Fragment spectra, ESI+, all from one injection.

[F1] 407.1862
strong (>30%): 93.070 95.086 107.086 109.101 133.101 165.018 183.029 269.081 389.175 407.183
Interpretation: Best ion formula, uncertain: C25H27O5+. A better scan would help confirm this. Estimated probability 0.88. Observed at 266 s.
Peak formulas, by exact mass: 407.183 = precursor | 389.175 = C25H25O4+ | 269.081 = C16H13O4+ | 183.029 = C8H7O5+ | 165.018 = C8H5O4+ | 109.101 = C8H13+ | 107.086 = C8H11+ | 95.086 = C7H11+ | 93.070 = C7H9+

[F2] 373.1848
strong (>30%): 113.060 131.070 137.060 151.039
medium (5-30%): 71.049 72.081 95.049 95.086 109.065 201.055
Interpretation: Fragments with one fitting formula: 131.070 C6H11O3+, 113.060 C6H9O2+, 109.065 C7H9O+, 95.086 C7H11+, 95.049 C6H7O+, 72.081 C4H10N+, 71.049 C4H7O+. Formula: undetermined. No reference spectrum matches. Observed at 131 s.

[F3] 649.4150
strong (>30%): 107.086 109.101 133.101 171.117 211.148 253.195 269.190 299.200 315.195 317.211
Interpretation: Ranked ion formulas (unconfirmed): C33H61O12+ 0.63. Top candidate: [M+H]+ of C33H60O12. Assuming C33H61O12+: fragment formulas: 317.211 C20H29O3+, 315.195 C20H27O3+, 299.200 C20H27O2+, 269.190 C19H25O+, 253.195 C19H25+, 211.148 C16H19+, 171.117 C13H15+, 109.101 C8H13+, 107.086 C8H11+. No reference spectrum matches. Observed at 267 s.

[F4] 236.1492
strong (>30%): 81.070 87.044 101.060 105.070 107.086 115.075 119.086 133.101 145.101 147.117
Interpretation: Best ion formula, uncertain: C10H22NO5+. Estimated probability 0.53. Observed at 147 s.
Peak formulas, by exact mass: 119.086 = C9H11+ | 115.075 = C6H11O2+ | 107.086 = C8H11+ | 105.070 = C8H9+ | 101.060 = C5H9O2+ | 87.044 = C4H7O2+ | 81.070 = C6H9+

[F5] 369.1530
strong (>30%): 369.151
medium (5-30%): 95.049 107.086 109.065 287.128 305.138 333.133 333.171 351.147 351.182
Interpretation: C16H26NaO8+; most likely C16H26O8 as [M+Na]+. No structure assigned. Another ion of the same compound would help confirm this. Estimated probability 0.87. Observed at 112 s.
Peak formulas, by exact mass: 369.151 = precursor | 109.065 = C7H9O+ | 107.086 = C8H11+ | 95.049 = C6H7O+

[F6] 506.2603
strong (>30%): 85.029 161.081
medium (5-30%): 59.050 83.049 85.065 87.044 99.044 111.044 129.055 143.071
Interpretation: Ranked ion formulas (unconfirmed): C23H40NO11+ 0.79; C24H44NO6S2+ 0.09. Top candidate: [M+NH4]+ of C23H36O11. Assuming C23H40NO11+: peaks explained: 161.081 C7H13O4+, 143.071 C7H11O3+, 129.055 C6H9O3+, 111.044 C6H7O2+, 99.044 C5H7O2+, 87.044 C4H7O2+, 85.065 C5H9O+, 85.029 C4H5O2+, 83.049 C5H7O+, 59.050 C3H7O+. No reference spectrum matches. Observed at 158 s.

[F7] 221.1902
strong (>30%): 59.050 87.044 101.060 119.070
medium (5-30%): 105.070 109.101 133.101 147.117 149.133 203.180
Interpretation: Ion formula C15H25O+; adduct and structure open. Some main peaks are unassigned, so the spectrum may be mixed. Observed at 122 s.

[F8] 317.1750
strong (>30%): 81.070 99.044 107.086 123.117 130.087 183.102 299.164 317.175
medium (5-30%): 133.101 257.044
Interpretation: Losses from the precursor: H2O to 299.164. Fragments with one fitting formula: 130.087 C6H12NO2+, 107.086 C8H11+, 99.044 C5H7O2+, 81.070 C6H9+. Formula: undetermined. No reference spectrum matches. Observed at 138 s.

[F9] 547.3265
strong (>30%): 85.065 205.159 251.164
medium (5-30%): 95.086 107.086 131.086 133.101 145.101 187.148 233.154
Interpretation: Best ion formula, uncertain: C31H47O8+. Another ion of the same compound would help confirm this. Estimated probability 0.74. Observed at 270 s.
Peak formulas, by exact mass: 251.164 = C15H23O3+ | 233.154 = C15H21O2+ | 205.159 = C14H21O+ | 187.148 = C14H19+ | 107.086 = C8H11+ | 95.086 = C7H11+ | 85.065 = C5H9O+

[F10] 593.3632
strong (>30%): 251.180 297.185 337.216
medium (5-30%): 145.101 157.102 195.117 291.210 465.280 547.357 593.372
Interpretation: Possibly a dimer of the ion at 297.185. Losses from the precursor: CH2O2 to 547.357. Ranked ion formulas (unconfirmed): C40H49O4+ 0.73. Top candidate: [M+H]+ of C40H48O4. Assuming C40H49O4+: main product ions: 547.357 C39H47O2+, 465.280 C33H37O2+, 337.216 C23H29O2+, 297.185 C20H25O2+, 291.210 C22H27+, 251.180 C19H23+, 195.117 C15H15+, 157.102 C12H13+. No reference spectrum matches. Observed at 192 s.

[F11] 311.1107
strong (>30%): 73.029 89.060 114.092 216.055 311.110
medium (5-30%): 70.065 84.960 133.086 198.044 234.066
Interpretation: Fragments with one fitting formula: 114.092 C6H12NO+, 89.060 C4H9O2+, 73.029 C3H5O2+, 70.065 C4H8N+. Commonly read as 89.060 (polyethylene glycol unit), 70.065 (proline immonium), though other structures fit. Formula: undetermined. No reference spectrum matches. Observed at 59 s.

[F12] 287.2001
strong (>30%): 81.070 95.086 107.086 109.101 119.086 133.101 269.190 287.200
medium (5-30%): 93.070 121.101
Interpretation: Losses from the precursor: H2O to 269.190. Fragments with one fitting formula: 119.086 C9H11+, 109.101 C8H13+, 107.086 C8H11+, 95.086 C7H11+, 93.070 C7H9+, 81.070 C6H9+. Formula: undetermined. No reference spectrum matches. Observed at 174 s.

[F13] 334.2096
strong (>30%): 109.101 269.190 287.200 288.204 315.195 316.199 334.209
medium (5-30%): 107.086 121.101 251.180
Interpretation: C20H29O4+; most likely C20H28O4 as [M+H]+. No structure assigned. The selected precursor is its M+1 isotope peak. Estimated probability 0.73. Observed at 196 s.

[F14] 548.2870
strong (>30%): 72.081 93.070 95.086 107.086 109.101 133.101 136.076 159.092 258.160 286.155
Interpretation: Fragments with one fitting formula: 159.092 C10H11N2+, 136.076 C8H10NO+, 109.101 C8H13+, 107.086 C8H11+, 95.086 C7H11+, 93.070 C7H9+, 72.081 C4H10N+. Commonly read as 159.092 (tryptophan immonium), 136.076 (tyrosine immonium), though other structures fit. Formula: undetermined. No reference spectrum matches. Observed at 210 s.

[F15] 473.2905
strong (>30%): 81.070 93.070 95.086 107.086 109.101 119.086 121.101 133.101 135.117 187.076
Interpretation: Ranked ion formulas (unconfirmed): C28H41O6+ 0.70. Assuming C28H41O6+: fragments: 187.076 C12H11O2+, 119.086 C9H11+, 109.101 C8H13+, 107.086 C8H11+, 95.086 C7H11+, 93.070 C7H9+, 81.070 C6H9+. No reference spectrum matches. Observed at 221 s.

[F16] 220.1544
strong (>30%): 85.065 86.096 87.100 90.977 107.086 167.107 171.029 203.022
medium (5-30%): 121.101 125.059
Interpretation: Best ion formula, uncertain: C10H22NO4+. Estimated probability 0.89. Observed at 73 s.
Peak formulas, by exact mass: 167.107 = C10H15O2+ | 125.059 = C7H9O2+ | 107.086 = C8H11+ | 86.096 = C5H12N+ | 85.065 = C5H9O+

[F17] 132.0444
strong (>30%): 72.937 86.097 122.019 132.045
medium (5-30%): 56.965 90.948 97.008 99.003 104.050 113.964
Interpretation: Best ion formula, uncertain: C8H6NO+. The call may need more than this one scan. Some main peaks are unassigned, so the spectrum may be mixed. Observed at 67 s.

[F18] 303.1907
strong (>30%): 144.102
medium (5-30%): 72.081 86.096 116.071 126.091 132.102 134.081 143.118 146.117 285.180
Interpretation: Best ion formula, uncertain: C14H27N2O5+. Likely class: Carboxylic acids and derivatives. Estimated probability 0.55. Observed at 104 s.
Peak formulas, by exact mass: 285.180 = C14H25N2O4+ | 146.117 = C7H16NO2+ | 144.102 = C7H14NO2+ | 143.118 = C7H15N2O+ | 134.081 = C5H12NO3+ | 132.102 = C6H14NO2+ | 126.091 = C7H12NO+ | 116.071 = C5H10NO2+ | 86.096 = C5H12N+ | 72.081 = C4H10N+

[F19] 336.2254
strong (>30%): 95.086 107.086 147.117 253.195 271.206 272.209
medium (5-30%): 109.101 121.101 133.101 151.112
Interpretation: Fragments with one fitting formula: 151.112 C10H15O+, 109.101 C8H13+, 107.086 C8H11+, 95.086 C7H11+. Formula: undetermined. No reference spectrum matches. Observed at 218 s.

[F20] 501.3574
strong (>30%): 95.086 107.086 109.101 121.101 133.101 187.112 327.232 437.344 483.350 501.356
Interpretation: C31H49O5+; most likely C31H48O5 as [M+H]+. No structure assigned. Estimated probability 0.83. Observed at 239 s.
Peak formulas, by exact mass: 501.356 = precursor | 483.350 = C31H47O4+ | 437.344 = C30H45O2+ | 327.232 = C22H31O2+ | 187.112 = C13H15O+ | 109.101 = C8H13+ | 107.086 = C8H11+ | 95.086 = C7H11+

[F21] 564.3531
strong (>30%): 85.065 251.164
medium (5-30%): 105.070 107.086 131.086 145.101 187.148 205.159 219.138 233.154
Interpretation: Best ion formula, uncertain: C31H50NO8+. Estimated probability 0.79. Observed at 268 s.
Peak formulas, by exact mass: 251.164 = C15H23O3+ | 233.154 = C15H21O2+ | 219.138 = C14H19O2+ | 205.159 = C14H21O+ | 187.148 = C14H19+ | 107.086 = C8H11+ | 105.070 = C8H9+ | 85.065 = C5H9O+

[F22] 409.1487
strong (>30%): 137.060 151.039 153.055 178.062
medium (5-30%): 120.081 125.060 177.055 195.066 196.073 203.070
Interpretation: Fragments with one fitting formula: 153.055 C8H9O3+, 125.060 C7H9O2+, 120.081 C8H10N+. Commonly read as 120.081 (phenylalanine immonium), though other structures fit. Formula: undetermined. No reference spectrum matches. Observed at 99 s.

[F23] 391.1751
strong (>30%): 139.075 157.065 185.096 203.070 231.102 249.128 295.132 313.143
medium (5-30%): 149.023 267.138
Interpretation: Best ion formula, uncertain: C21H27O7+. Estimated probability 0.80. Observed at 145 s.
Peak formulas, by exact mass: 313.143 = C19H21O4+ | 295.132 = C19H19O3+ | 267.138 = C18H19O2+ | 249.128 = C18H17O+ | 231.102 = C14H15O3+ | 203.070 = C12H11O3+ | 185.096 = C13H13O+ | 157.065 = C11H9O+ | 149.023 = C8H5O3+ | 139.075 = C8H11O2+

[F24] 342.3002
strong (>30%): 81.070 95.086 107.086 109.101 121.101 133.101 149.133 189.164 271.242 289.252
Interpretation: Best ion formula, uncertain: C20H40NO3+. Estimated probability 0.84. Observed at 222 s.
Peak formulas, by exact mass: 289.252 = C20H33O+ | 271.242 = C20H31+ | 149.133 = C11H17+ | 109.101 = C8H13+ | 107.086 = C8H11+ | 95.086 = C7H11+ | 81.070 = C6H9+

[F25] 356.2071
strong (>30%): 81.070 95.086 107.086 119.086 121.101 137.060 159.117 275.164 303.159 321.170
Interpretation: Best ion formula, uncertain: C18H30NO6+. Another ion of the same compound would help confirm this. Estimated probability 0.77. Observed at 163 s.
Peak formulas, by exact mass: 321.170 = C18H25O5+ | 303.159 = C18H23O4+ | 275.164 = C17H23O3+ | 137.060 = C8H9O2+ | 119.086 = C9H11+ | 107.086 = C8H11+ | 95.086 = C7H11+ | 81.070 = C6H9+

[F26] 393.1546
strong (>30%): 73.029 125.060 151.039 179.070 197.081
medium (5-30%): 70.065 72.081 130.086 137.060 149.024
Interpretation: Possibly a dimer of the ion at 197.081. Fragments with one fitting formula: 125.060 C7H9O2+, 73.029 C3H5O2+, 72.081 C4H10N+, 70.065 C4H8N+. Commonly read as 70.065 (proline immonium), though other structures fit. Formula: undetermined. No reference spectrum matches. Observed at 113 s.

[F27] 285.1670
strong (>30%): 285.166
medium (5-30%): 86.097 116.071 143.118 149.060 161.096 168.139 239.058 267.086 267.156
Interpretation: Losses from the precursor: H2O to 267.156. Ranked ion formulas (unconfirmed): C11H21N6O3+ 0.80. Top candidate: [M+H]+ of C11H20N6O3. Assuming C11H21N6O3+: main product ions: 267.156 C11H19N6O2+, 143.118 C7H15N2O+, 116.071 C5H10NO2+, 86.097 C5H12N+. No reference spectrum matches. Observed at 92 s.

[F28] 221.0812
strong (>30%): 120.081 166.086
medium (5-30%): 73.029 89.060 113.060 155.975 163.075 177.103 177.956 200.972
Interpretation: Fragments with one fitting formula: 113.060 C6H9O2+, 89.060 C4H9O2+, 73.029 C3H5O2+. Formula: undetermined. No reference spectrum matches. Observed at 54 s.

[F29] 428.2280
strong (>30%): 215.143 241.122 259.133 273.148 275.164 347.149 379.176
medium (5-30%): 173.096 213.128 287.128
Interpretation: Best ion formula, uncertain: C21H34NO8+. Estimated probability 0.80. Observed at 227 s.
Peak formulas, by exact mass: 379.176 = C20H27O7+ | 347.149 = C19H23O6+ | 275.164 = C17H23O3+ | 215.143 = C15H19O+ | 213.128 = C15H17O+ | 173.096 = C12H13O+

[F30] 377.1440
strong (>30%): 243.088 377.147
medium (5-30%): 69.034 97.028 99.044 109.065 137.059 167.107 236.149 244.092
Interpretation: Tentatively Riboflavin, Cc1cc2nc3c(=O)[nH]c(=O)nc-3n(CC(O)C(O)C(O)CO)c2cc1C (C17H20N4O6, [M+H]+). Estimated probability 0.56. Observed at 109 s.
Peak formulas, by exact mass: 377.147 = precursor | 167.107 = C10H15O2+ | 137.059 = C8H9O2+ | 109.065 = C7H9O+ | 99.044 = C5H7O2+ | 97.028 = C5H5O2+ | 69.034 = C4H5O+
Candidates for C17H20N4O6 [M+H]+, with the chance of each: Riboflavin, Cc1cc2nc3c(=O)[nH]c(=O)nc-3n(CC(O)C(O)C(O)CO)c2cc1C, p=0.56 | not listed, p=0.44

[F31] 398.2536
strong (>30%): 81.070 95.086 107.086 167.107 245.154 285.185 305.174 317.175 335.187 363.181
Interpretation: Best ion formula, uncertain: C21H36NO6+. Estimated probability 0.80. Observed at 173 s.
Peak formulas, by exact mass: 335.187 = C19H27O5+ | 317.175 = C19H25O4+ | 305.174 = C18H25O4+ | 285.185 = C19H25O2+ | 167.107 = C10H15O2+ | 107.086 = C8H11+ | 95.086 = C7H11+ | 81.070 = C6H9+

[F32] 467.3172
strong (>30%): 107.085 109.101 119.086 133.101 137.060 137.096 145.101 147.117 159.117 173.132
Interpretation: Best ion formula, uncertain: C30H43O4+. Estimated probability 0.57. Observed at 154 s.
Peak formulas, by exact mass: 137.096 = C9H13O+ | 137.060 = C8H9O2+ | 119.086 = C9H11+ | 109.101 = C8H13+ | 107.085 = C8H11+

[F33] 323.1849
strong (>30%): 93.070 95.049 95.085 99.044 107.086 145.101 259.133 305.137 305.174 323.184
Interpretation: Best ion formula, uncertain: C18H27O5+. Estimated probability 0.86. Observed at 129 s.
Peak formulas, by exact mass: 323.184 = precursor | 305.174 = C18H25O4+ | 259.133 = C16H19O3+ | 107.086 = C8H11+ | 99.044 = C5H7O2+ | 95.085 = C7H11+ | 95.049 = C6H7O+ | 93.070 = C7H9+

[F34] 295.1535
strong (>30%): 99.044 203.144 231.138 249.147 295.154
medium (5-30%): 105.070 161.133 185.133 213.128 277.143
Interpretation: C16H23O5+; most likely C16H22O5 as [M+H]+. No structure assigned. A better scan would help confirm this. Estimated probability 0.89. Observed at 152 s.
Peak formulas, by exact mass: 295.154 = precursor | 277.143 = C16H21O4+ | 231.138 = C15H19O2+ | 213.128 = C15H17O+ | 203.144 = C14H19O+ | 185.133 = C14H17+ | 161.133 = C12H17+ | 105.070 = C8H9+ | 99.044 = C5H7O2+

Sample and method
Source given for the study: environmental samples
Mass spectrometer: Q Exactive
Preparation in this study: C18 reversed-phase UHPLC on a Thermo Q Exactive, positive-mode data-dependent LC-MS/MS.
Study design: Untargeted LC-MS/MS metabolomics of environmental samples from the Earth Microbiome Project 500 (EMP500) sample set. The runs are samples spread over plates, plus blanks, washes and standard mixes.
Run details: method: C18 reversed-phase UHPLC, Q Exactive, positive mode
Title: EMP 500 Metabolomics
Accession: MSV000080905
